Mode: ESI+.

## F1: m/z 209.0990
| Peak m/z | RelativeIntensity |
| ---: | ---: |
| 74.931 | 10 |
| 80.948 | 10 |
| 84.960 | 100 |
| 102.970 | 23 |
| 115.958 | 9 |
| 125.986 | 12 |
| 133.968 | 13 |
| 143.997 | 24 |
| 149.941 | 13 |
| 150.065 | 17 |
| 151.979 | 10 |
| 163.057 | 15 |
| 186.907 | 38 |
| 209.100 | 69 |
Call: Best ion formula, uncertain: C12H17OS+. This spectrum alone may not be enough to confirm it. Much of the strong signal is not assigned to this ion. RT = 509 s

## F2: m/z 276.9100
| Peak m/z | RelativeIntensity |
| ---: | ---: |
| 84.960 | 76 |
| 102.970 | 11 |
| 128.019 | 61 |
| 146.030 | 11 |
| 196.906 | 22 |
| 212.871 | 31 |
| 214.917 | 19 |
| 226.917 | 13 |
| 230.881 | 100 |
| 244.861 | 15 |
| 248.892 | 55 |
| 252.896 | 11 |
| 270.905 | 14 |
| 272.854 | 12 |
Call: Likely inorganic or metal-containing ion. RT = 497 s

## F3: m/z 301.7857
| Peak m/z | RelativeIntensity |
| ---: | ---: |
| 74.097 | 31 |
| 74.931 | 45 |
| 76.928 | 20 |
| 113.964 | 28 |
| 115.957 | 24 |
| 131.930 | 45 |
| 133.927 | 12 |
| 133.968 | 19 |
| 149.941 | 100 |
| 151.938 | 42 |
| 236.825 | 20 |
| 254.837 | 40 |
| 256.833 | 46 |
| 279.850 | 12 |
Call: Likely inorganic or metal-containing ion. RT = 520 s

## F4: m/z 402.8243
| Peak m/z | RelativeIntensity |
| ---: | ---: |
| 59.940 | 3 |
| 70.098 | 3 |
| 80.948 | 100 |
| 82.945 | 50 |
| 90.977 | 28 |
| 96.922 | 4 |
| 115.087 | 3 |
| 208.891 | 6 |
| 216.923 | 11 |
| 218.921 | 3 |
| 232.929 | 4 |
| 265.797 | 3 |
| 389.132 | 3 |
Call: Likely inorganic or metal-containing ion. RT = 457 s

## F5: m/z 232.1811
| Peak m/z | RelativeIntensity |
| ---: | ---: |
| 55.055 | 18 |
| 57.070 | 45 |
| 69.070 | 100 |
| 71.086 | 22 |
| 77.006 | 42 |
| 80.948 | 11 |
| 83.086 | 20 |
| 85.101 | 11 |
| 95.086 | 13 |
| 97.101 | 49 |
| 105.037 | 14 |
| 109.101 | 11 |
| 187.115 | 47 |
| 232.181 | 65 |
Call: Small ions: 109.101 C8H13+, 97.101 C7H13+, 95.086 C7H11+, 85.101 C6H13+, 83.086 C6H11+, 71.086 C5H11+, 69.070 C5H9+, 57.070 C4H9+, 55.055 C4H7+. Formula: undetermined. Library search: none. RT = 567 s

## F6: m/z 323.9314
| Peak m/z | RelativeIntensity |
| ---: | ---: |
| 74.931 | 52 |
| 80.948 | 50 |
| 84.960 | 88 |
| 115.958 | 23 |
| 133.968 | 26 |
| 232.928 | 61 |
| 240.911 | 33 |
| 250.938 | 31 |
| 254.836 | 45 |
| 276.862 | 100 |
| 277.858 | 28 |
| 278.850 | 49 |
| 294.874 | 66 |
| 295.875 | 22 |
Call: Likely inorganic or metal-containing ion. RT = 494 s

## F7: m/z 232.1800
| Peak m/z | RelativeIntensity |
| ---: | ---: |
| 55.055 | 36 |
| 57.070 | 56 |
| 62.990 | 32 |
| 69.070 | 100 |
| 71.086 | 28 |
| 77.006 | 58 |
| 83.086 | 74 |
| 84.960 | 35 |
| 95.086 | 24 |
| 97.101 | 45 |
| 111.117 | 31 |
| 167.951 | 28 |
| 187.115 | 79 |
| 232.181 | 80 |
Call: Small ions: 111.117 C8H15+, 97.101 C7H13+, 95.086 C7H11+, 83.086 C6H11+, 71.086 C5H11+, 69.070 C5H9+, 57.070 C4H9+, 55.055 C4H7+. Formula: undetermined. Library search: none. RT = 511 s

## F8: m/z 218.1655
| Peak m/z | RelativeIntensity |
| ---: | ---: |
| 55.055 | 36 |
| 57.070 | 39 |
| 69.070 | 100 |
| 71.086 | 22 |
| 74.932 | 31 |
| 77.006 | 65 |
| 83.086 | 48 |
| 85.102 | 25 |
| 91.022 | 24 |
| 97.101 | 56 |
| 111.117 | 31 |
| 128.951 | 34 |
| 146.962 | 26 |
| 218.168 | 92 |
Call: Best ion formula, uncertain: C12H25OS+. The selected precursor is its M+1 isotope peak. RT = 547 s

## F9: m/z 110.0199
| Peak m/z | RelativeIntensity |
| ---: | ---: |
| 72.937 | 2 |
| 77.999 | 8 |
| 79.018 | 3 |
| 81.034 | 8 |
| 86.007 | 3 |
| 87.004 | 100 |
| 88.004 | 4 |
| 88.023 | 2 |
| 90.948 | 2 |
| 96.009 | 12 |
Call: Likely magnesium adduct ion: MgC2H4N3O+. RT = 555 s

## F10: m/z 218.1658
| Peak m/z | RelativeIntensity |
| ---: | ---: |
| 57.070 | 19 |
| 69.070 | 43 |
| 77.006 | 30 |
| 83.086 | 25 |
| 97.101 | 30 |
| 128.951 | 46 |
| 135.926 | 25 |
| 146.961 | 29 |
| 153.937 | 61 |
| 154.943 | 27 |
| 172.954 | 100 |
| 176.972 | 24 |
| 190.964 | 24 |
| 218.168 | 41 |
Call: Small ions: 97.101 C7H13+, 83.086 C6H11+, 69.070 C5H9+, 57.070 C4H9+. Formula: undetermined. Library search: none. RT = 505 s

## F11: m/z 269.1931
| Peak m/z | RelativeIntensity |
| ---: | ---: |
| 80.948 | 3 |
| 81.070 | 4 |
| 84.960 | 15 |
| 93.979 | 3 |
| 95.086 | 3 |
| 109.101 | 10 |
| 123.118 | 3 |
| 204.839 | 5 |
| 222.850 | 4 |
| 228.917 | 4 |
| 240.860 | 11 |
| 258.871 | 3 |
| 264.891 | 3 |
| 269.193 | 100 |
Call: Small ions: 123.118 C9H15+, 109.101 C8H13+, 95.086 C7H11+, 81.070 C6H9+. Formula: undetermined. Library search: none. RT = 550 s

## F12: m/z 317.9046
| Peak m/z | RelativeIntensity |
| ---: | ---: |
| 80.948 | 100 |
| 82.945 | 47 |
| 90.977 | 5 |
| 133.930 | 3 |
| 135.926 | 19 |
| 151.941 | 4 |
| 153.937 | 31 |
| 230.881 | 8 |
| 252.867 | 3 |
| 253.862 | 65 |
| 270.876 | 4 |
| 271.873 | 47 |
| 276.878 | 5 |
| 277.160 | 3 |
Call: Likely inorganic or metal-containing ion. RT = 457 s

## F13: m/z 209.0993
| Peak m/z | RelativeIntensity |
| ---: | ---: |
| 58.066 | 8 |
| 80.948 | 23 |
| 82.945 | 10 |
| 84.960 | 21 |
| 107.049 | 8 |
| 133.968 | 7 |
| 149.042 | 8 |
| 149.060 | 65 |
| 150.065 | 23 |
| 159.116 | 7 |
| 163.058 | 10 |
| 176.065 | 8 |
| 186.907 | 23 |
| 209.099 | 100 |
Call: Best ion formula, uncertain: C12H17OS+. This spectrum alone may not be enough to confirm it. RT = 550 s

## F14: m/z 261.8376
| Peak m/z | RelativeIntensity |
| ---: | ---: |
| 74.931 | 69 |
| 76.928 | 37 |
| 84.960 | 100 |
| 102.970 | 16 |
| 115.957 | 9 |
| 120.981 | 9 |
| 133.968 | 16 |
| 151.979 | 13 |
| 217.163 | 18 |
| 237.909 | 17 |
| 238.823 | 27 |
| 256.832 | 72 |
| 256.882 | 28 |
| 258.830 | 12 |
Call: Likely inorganic or metal-containing ion. RT = 509 s

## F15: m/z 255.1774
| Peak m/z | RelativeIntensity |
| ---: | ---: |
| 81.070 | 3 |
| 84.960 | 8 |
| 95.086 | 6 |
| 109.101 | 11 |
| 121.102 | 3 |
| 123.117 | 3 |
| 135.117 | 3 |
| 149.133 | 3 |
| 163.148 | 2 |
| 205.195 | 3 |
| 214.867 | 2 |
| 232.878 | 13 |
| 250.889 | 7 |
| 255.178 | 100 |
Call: Small ions: 163.148 C12H19+, 149.133 C11H17+, 135.117 C10H15+, 123.117 C9H15+, 121.102 C9H13+, 109.101 C8H13+, 95.086 C7H11+, 81.070 C6H9+. Formula: undetermined. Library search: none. RT = 544 s

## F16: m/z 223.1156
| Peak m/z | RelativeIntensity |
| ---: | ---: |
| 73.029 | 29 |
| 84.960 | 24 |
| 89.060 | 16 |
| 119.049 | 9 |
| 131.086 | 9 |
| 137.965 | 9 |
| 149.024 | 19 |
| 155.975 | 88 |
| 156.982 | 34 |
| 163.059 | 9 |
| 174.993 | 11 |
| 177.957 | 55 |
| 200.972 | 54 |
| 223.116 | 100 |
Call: Small ions: 131.086 C10H11+. Formula: undetermined. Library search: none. RT = 548 s

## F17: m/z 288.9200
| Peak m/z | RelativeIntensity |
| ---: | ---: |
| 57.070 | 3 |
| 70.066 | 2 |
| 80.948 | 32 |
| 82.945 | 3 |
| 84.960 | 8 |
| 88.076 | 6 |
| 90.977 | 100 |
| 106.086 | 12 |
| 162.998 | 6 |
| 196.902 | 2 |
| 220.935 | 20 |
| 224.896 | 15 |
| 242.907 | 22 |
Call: Likely inorganic or metal-containing ion. RT = 440 s

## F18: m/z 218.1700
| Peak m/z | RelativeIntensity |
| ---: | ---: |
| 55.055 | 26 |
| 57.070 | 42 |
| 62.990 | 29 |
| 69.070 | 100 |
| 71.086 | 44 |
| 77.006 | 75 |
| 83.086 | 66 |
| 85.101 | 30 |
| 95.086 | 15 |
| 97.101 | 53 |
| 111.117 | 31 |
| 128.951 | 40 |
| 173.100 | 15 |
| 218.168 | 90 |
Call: Small ions: 111.117 C8H15+, 97.101 C7H13+, 85.101 C6H13+, 83.086 C6H11+, 71.086 C5H11+, 69.070 C5H9+, 57.070 C4H9+, 55.055 C4H7+. Formula: undetermined. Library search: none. RT = 557 s

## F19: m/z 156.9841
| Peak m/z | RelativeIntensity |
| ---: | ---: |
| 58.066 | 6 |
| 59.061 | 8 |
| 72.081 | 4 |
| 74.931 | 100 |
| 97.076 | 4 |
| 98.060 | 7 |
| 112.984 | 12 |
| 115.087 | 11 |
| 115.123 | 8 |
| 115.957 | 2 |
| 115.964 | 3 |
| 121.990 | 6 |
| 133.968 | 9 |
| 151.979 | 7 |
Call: Likely inorganic or metal-containing ion. RT = 463 s

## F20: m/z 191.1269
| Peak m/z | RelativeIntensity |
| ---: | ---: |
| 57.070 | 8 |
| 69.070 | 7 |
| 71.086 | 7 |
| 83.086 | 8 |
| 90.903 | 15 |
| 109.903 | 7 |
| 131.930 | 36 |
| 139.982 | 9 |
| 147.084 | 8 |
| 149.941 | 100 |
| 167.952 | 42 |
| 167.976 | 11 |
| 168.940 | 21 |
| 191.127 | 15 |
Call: Small ions: 83.086 C6H11+, 71.086 C5H11+, 69.070 C5H9+, 57.070 C4H9+. Formula: undetermined. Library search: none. RT = 510 s

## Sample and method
Source given for the study: environmental samples
Mass spectrometer: Q Exactive
Preparation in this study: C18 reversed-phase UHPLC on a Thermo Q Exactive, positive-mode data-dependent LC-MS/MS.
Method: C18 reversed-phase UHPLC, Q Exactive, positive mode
Data set: EMP 500 Metabolomics
